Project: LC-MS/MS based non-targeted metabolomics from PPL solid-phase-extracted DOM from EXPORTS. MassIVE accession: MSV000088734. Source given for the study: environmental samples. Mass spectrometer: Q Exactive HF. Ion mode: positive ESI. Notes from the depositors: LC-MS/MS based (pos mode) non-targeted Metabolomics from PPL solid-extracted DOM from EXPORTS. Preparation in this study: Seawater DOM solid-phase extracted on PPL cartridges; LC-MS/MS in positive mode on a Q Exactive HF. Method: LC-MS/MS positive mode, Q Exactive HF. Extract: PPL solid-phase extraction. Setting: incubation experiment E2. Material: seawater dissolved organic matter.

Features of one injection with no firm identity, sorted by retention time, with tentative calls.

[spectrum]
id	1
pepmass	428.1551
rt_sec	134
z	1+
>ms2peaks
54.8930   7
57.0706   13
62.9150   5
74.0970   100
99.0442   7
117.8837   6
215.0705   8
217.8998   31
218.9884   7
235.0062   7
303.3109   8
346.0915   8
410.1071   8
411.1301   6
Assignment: Low-mass fragments fit 99.0442 C5H7O2+, 74.0970 C4H12N+. No confident formula. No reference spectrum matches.

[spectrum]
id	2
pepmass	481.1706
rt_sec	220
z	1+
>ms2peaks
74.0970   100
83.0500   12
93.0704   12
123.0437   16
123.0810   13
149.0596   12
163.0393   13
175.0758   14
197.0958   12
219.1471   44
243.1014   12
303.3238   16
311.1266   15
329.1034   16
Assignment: Low-mass fragments fit 123.0810 C8H11O+, 93.0704 C7H9+, 74.0970 C4H12N+. No confident formula. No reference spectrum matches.

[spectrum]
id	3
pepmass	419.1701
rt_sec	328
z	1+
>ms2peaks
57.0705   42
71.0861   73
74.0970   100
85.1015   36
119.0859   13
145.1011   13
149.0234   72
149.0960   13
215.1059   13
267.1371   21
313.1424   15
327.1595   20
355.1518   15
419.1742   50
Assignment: Ion formula C22H27O8+; adduct and structure open.
Assigned peaks: 57.0705: C4H9+ | 71.0861: C5H11+ | 85.1015: C6H13+ | 119.0859: C9H11+ | 145.1011: C11H13+ | 149.0234: C8H5O3+ | 149.0960: C10H13O+ | 327.1595: C20H23O4+ (loss of C2H4O4) | 419.1742: C22H27O8+ (precursor)

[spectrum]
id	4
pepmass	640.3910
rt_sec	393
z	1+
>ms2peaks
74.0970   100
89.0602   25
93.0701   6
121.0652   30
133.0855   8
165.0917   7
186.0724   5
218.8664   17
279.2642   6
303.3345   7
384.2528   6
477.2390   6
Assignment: Ion formula C30H58NO13+; adduct and structure open. Likely class: Phenol ethers. A better scan would help confirm this.
Assigned peaks: 89.0602: C4H9O2+ | 93.0701: C7H9+ | 121.0652: C8H9O+ | 133.0855: C6H13O3+ | 165.0917: C10H13O2+

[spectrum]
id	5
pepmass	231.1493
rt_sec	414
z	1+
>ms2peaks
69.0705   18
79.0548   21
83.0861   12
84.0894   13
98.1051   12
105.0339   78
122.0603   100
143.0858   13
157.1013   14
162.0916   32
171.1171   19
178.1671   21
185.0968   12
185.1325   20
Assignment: Likely formula C14H18N2O ([M+H]+, ion C14H19N2O+). Likely class: Benzene and substituted derivatives.
Assigned peaks: 69.0705: C5H9+ (loss of C9H10N2O) | 79.0548: C6H7+ (loss of C8H12N2O) | 83.0861: C6H11+ (loss of C8H8N2O) | 105.0339: C7H5O+ (loss of C7H14N2) | 122.0603: C7H8NO+ (loss of C7H11N) | 143.0858: C11H11+ (loss of C3H8N2O) | 157.1013: C12H13+ (loss of C2H6N2O) | 162.0916: C10H12NO+ (loss of C4H7N) | 171.1171: C13H15+ (loss of CH4N2O) | 185.0968: C13H13O+ (loss of CH6N2)

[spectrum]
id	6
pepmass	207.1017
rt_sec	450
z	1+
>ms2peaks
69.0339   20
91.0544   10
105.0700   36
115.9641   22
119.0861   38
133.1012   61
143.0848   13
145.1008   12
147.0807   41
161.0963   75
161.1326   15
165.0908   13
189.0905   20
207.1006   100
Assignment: Precursor loses C2H2O to 165.0908, CH2O2 to 161.0963, C2H4O2 to 147.0807, C2H2O3 to 133.1012. Tentative formulas, best first: C12H15O3+ (score 0.96, explains 56%). Under C12H15O3+: fragments: 165.0908 C10H13O2+, 161.0963 C11H13O+, 147.0807 C10H11O+, 145.1008 C11H13+, 133.1012 C10H13+, 119.0861 C9H11+, 105.0700 C8H9+, 91.0544 C7H7+, 69.0339 C4H5O+. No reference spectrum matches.

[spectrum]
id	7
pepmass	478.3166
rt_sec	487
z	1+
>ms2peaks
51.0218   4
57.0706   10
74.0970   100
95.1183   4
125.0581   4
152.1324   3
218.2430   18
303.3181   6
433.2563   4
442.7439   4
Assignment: Tentative formulas, best first: C27H44NO6+ (score 0.54, explains 42%). Under C27H44NO6+: peaks explained: 74.0970 C4H12N+, 57.0706 C4H9+. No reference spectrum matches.

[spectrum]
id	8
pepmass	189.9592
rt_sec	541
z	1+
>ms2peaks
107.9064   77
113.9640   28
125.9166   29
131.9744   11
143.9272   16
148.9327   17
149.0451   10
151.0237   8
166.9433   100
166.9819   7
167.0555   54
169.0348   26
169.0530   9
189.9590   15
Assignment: Likely inorganic or metal-containing ion.

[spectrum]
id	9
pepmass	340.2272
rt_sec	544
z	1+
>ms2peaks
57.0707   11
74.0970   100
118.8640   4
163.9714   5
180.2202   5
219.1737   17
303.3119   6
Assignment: Best ion formula, uncertain: C22H30NO2+.
Assigned peaks: 57.0707: C4H9+ | 74.0970: C4H12N+

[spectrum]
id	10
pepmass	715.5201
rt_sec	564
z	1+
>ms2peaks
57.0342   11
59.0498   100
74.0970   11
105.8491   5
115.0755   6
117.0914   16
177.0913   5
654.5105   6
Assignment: [M+H]+ of C36H74O13, probably PPG (12), CC(O)COC(C)COC(C)COC(C)COC(C)COC(C)COC(C)COC(C)COC(C)COC(C)COC(C)COC(C)CO.
Assigned peaks: 57.0342: C3H5O+ | 59.0498: C3H7O+ | 115.0755: C6H11O2+ | 117.0914: C6H13O2+ | 177.0913: C11H13O2+
Structure candidates for C36H74O13 [M+H]+, most likely first: PPG (12), CC(O)COC(C)COC(C)COC(C)COC(C)COC(C)COC(C)COC(C)COC(C)COC(C)COC(C)COC(C)CO (0.87) | other (0.13)

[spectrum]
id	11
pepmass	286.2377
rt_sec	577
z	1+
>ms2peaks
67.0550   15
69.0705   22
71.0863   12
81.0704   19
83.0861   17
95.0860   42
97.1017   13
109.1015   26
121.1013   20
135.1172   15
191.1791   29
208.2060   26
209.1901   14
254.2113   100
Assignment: Likely formula C16H31NO3 ([M+H]+, ion C16H32NO3+).
Assigned peaks: 67.0550: C5H7+ | 69.0705: C5H9+ | 71.0863: C5H11+ | 81.0704: C6H9+ | 83.0861: C6H11+ | 95.0860: C7H11+ (loss of C9H21NO3) | 97.1017: C7H13+ (loss of C9H19NO3) | 109.1015: C8H13+ (loss of C8H19NO3) | 121.1013: C9H13+ (loss of C7H19NO3) | 135.1172: C10H15+ (loss of C6H17NO3) | 191.1791: C14H23+ (loss of C2H9NO3) | 208.2060: C14H26N+ (loss of C2H6O3) | 209.1901: C14H25O+ (loss of C2H7NO2)

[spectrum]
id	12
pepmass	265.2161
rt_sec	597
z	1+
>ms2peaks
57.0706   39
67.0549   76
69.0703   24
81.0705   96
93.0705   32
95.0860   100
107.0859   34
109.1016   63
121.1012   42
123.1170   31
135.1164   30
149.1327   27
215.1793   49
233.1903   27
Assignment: Tentatively the lipid FA 16:3 methyl ester (C17H28O2, [M+H]+).
Assigned peaks: 57.0706: C4H9+ | 67.0549: C5H7+ (loss of C12H22O2) | 69.0703: C5H9+ (loss of C12H20O2) | 81.0705: C6H9+ (loss of C11H20O2) | 93.0705: C7H9+ (loss of C10H20O2) | 95.0860: C7H11+ (loss of C10H18O2) | 107.0859: C8H11+ (loss of C9H18O2) | 109.1016: C8H13+ (loss of C9H16O2) | 121.1012: C9H13+ (loss of C8H16O2) | 123.1170: C9H15+ (loss of C8H14O2) | 135.1164: C10H15+ (loss of C7H14O2) | 149.1327: C11H17+ (loss of C6H12O2) | 215.1793: C16H23+ (loss of CH6O2) | 233.1903: C16H25O+ (loss of CH4O)

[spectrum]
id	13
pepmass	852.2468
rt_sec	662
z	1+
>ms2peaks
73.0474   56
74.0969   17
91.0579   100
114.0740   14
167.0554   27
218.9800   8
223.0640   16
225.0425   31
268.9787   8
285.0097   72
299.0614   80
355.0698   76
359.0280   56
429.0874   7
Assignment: Likely siloxane background ion.

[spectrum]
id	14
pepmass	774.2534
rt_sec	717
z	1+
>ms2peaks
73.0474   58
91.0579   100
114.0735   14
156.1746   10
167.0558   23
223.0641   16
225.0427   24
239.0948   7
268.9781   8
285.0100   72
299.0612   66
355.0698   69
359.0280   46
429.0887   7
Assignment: Likely siloxane background ion.
